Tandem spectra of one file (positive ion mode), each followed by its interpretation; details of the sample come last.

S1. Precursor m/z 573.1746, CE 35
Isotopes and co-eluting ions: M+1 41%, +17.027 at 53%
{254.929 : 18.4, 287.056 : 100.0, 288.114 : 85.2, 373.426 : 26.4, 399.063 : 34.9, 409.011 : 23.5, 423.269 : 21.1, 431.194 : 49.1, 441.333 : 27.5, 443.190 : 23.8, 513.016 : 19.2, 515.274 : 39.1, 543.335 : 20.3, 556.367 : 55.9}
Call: Ion formula probably C32H29O10+. This ion alone may not settle the call. Some main peaks are unassigned, so the spectrum may be mixed. Elutes at 76.0 min.

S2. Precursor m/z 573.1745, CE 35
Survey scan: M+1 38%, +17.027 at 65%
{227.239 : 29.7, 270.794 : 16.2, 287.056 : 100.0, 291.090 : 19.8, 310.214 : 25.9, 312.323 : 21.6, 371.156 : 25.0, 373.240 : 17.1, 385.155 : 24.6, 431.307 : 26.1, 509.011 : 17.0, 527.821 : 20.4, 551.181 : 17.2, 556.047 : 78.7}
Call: Ion formula probably C32H29O10+. This ion alone may not settle the call. Some main peaks are unassigned, so the spectrum may be mixed. Elutes at 75.5 min.

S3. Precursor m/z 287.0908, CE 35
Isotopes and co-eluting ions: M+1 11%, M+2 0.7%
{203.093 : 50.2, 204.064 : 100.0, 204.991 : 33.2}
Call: Composition C16H15O5+; not identified further. A better scan would help confirm this. Some main peaks are unassigned, so the spectrum may be mixed. Elutes at 75.9 min.

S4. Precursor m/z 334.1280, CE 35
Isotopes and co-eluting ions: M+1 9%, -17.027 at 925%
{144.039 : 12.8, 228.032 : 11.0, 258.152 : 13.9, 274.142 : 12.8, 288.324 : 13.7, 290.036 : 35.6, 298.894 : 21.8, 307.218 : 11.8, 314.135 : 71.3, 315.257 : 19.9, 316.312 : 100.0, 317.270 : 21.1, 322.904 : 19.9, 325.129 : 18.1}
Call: Ion formula probably C17H20NO6+. This ion alone may not settle the call. Some main peaks are unassigned, so the spectrum may be mixed. Elutes at 75.4 min.

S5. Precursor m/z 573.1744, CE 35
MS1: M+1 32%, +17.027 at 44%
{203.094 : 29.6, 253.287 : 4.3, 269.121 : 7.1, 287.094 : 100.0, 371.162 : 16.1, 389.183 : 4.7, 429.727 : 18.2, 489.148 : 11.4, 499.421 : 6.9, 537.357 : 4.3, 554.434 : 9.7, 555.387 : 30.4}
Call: Composition C32H29O10+; not identified further. This ion alone may not settle the call. Some main peaks are unassigned, so the spectrum may be mixed. Elutes at 75.9 min.

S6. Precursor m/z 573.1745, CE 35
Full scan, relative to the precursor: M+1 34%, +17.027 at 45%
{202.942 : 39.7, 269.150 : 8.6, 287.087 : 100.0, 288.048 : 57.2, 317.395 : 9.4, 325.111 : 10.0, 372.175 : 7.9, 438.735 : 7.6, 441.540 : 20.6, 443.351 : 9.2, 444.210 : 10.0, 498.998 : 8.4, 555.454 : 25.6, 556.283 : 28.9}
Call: Composition C32H29O10+; not identified further. This ion alone may not settle the call. Elutes at 75.6 min.

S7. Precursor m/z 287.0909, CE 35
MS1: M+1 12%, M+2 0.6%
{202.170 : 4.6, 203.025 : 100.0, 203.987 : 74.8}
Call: Composition C16H15O5+; not identified further. A better scan would help confirm this. Some main peaks are unassigned, so the spectrum may be mixed. Elutes at 75.8 min.

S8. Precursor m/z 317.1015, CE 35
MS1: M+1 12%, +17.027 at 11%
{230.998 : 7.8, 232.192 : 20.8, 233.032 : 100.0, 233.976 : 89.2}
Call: Composition C17H17O6+; not identified further. A better scan would help confirm this. Some main peaks are unassigned, so the spectrum may be mixed. Elutes at 75.4 min.

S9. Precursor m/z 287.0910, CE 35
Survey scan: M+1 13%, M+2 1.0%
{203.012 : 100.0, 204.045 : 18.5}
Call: [M+H]+ of C16H14O5, probably Oxypeucedanin, CC1(C)OC1COc1c2ccoc2cc2oc(=O)ccc12. Likely class: Coumarins and derivatives. A better scan would help confirm this. Confidence 0.80. Elutes at 75.4 min.
Ranked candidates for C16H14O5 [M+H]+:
  Oxypeucedanin, CC1(C)OC1COc1c2ccoc2cc2oc(=O)ccc12 (0.80)
  Pabulenol, C=C(C)C(O)COc1c2ccoc2cc2oc(=O)ccc12 (0.03)
  something else (0.17)

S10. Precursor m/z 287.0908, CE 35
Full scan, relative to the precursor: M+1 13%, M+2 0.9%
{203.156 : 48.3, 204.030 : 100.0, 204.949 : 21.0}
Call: Composition C16H15O5+; not identified further. A better scan would help confirm this. Some main peaks are unassigned, so the spectrum may be mixed. Elutes at 75.6 min.

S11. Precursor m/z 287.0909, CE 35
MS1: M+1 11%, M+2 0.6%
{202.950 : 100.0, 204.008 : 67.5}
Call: Composition C16H15O5+; not identified further. A better scan would help confirm this. Some main peaks are unassigned, so the spectrum may be mixed. Elutes at 75.8 min.

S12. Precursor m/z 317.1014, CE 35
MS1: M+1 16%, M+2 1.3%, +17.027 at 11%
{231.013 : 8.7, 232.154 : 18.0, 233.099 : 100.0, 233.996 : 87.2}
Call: Composition C17H17O6+; not identified further. A better scan would help confirm this. Some main peaks are unassigned, so the spectrum may be mixed. Elutes at 75.4 min.

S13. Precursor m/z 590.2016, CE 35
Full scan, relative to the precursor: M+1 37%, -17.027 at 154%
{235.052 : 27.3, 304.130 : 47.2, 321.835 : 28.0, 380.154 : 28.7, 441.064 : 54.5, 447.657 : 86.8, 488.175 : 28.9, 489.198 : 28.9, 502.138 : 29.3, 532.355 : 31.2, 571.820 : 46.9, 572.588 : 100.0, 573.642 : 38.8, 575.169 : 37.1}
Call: Composition C32H32NO10+; not identified further. This ion alone may not settle the call. Some main peaks are unassigned, so the spectrum may be mixed. Elutes at 75.5 min.

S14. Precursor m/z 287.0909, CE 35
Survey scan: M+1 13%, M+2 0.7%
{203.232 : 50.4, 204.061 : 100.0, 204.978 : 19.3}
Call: Composition C16H15O5+; not identified further. A better scan would help confirm this. Some main peaks are unassigned, so the spectrum may be mixed. Elutes at 75.5 min.

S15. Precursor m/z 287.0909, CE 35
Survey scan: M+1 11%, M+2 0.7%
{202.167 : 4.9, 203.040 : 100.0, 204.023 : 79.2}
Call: Composition C16H15O5+; not identified further. A better scan would help confirm this. Some main peaks are unassigned, so the spectrum may be mixed. Elutes at 75.8 min.

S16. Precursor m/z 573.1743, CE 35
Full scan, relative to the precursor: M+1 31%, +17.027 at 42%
{197.026 : 6.1, 203.131 : 17.1, 267.169 : 5.8, 287.143 : 100.0 = C21H19O+, 327.155 : 6.3, 381.347 : 5.7, 429.152 : 10.5, 443.381 : 7.0, 457.112 : 8.9 = C23H21O10+, 484.971 : 6.2, 489.196 : 6.7, 499.282 : 7.8, 545.784 : 6.6, 554.982 : 26.1}
Call: [2M+H]+ of C16H14O5; a weak lead is Pabulenol, C=C(C)C(O)COc1c2ccoc2cc2oc(=O)ccc12 or something close to it. Likely class: Coumarins and derivatives. This ion alone may not settle the call. Confidence 0.60. Elutes at 76.0 min.

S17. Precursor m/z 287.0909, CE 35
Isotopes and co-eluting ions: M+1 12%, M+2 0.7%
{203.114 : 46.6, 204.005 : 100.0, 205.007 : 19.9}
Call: [M+H]+ of C16H14O5; a weak lead is Pabulenol, C=C(C)C(O)COc1c2ccoc2cc2oc(=O)ccc12 or something close to it. Likely class: Coumarins and derivatives. A better scan would help confirm this. Confidence 0.61. Elutes at 76.0 min.
Ranked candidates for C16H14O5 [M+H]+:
  Oxypeucedanin, CC1(C)OC1COc1c2ccoc2cc2oc(=O)ccc12 (0.29)
  Pabulenol, C=C(C)C(O)COc1c2ccoc2cc2oc(=O)ccc12 (0.25)
  something else (0.46)

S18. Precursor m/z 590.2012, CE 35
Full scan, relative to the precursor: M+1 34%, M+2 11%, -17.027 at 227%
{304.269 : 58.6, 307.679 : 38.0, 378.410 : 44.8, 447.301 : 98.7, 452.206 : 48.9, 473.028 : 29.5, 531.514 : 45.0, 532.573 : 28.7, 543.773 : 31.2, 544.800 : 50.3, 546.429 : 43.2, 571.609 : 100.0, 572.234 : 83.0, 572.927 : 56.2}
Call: Ion formula probably C32H32NO10+. This ion alone may not settle the call. Some main peaks are unassigned, so the spectrum may be mixed. Elutes at 75.9 min.

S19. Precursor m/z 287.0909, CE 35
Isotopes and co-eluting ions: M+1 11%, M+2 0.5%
{203.034 : 100.0 = C11H7O4+ (C5H8O lost)}
Call: Ion formula probably C16H15O5+. Likely class: Coumarins and derivatives. Confidence 0.63. Elutes at 75.7 min.
Ranked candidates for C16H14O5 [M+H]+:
  Oxypeucedanin, CC1(C)OC1COc1c2ccoc2cc2oc(=O)ccc12 (0.26)
  something else (0.74)

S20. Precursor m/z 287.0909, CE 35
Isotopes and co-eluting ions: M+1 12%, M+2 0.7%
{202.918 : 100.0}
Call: Composition C16H15O5+; not identified further. A better scan would help confirm this. Some main peaks are unassigned, so the spectrum may be mixed. Elutes at 75.7 min.

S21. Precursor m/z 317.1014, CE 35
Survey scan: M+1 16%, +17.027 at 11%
{230.992 : 9.9, 232.257 : 12.9, 233.044 : 100.0 = C12H9O5+ (C5H8O lost)}
Call: Ion formula probably C17H17O6+. Confidence 0.89. Elutes at 75.7 min.
Ranked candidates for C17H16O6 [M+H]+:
  Byakangelicol, COc1c2ccoc2c(OCC2OC2(C)C)c2oc(=O)ccc12 (0.26)
  something else (0.74)

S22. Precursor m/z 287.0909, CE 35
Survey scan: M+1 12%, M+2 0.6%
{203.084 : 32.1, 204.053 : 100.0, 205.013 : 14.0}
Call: Composition C16H15O5+; not identified further. A better scan would help confirm this. Some main peaks are unassigned, so the spectrum may be mixed. Elutes at 75.9 min.

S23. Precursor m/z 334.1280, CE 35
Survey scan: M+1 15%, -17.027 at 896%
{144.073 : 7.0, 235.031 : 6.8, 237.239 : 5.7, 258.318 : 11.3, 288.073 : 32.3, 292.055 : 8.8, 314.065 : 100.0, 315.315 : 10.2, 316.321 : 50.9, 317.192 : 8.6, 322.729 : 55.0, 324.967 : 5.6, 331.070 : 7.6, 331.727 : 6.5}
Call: Composition C17H20NO6+; not identified further. This ion alone may not settle the call. Some main peaks are unassigned, so the spectrum may be mixed. Elutes at 75.4 min.

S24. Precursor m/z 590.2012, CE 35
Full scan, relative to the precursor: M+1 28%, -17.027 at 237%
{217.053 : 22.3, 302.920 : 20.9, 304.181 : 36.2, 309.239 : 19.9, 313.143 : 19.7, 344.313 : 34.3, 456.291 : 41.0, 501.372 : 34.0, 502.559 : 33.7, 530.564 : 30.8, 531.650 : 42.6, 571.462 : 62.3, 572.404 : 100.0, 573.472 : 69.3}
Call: Ion formula probably C32H32NO10+. This ion alone may not settle the call. Some main peaks are unassigned, so the spectrum may be mixed. Elutes at 75.9 min.

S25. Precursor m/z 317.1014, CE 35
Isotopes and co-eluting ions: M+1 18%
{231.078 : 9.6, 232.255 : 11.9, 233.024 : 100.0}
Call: Ion formula probably C17H17O6+. A better scan would help confirm this. Confidence 0.88. Elutes at 75.7 min.
Ranked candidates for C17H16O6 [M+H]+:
  Byakangelicol, COc1c2ccoc2c(OCC2OC2(C)C)c2oc(=O)ccc12 (0.21)
  something else (0.79)

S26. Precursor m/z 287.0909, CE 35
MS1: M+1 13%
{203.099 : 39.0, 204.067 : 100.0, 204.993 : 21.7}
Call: Composition C16H15O5+; not identified further. A better scan would help confirm this. Some main peaks are unassigned, so the spectrum may be mixed. Elutes at 75.5 min.

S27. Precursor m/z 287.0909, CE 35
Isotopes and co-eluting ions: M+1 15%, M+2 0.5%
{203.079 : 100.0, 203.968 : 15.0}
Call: Composition C16H15O5+; not identified further. A better scan would help confirm this. Some main peaks are unassigned, so the spectrum may be mixed. Elutes at 75.4 min.

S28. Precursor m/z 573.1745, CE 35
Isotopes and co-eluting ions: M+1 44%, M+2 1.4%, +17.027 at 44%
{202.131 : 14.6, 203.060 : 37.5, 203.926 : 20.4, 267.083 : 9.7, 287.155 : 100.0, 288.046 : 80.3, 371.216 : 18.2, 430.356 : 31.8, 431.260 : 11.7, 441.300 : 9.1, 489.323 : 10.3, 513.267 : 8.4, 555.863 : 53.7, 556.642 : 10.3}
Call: Composition C32H29O10+; not identified further. This ion alone may not settle the call. Some main peaks are unassigned, so the spectrum may be mixed. Elutes at 75.6 min.

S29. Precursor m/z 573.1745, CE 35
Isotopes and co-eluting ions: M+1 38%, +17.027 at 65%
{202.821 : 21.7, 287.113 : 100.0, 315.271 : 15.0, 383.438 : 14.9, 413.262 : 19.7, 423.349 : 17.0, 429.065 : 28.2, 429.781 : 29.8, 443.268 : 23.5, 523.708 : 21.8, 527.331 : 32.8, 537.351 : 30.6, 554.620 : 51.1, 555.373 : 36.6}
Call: Ion formula probably C32H29O10+. This ion alone may not settle the call. Some main peaks are unassigned, so the spectrum may be mixed. Elutes at 75.5 min.

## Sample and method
Listed for the study as a whole: Petroselinum crispum, blank sample
Instrument: LTQ-FT (Thermo Fisher Scientific)
Sample metadata: cultivar: Paramount; treatment: greenhouse grown; organism: Petroselinum crispum
Title: LC-MS analysis of parsley
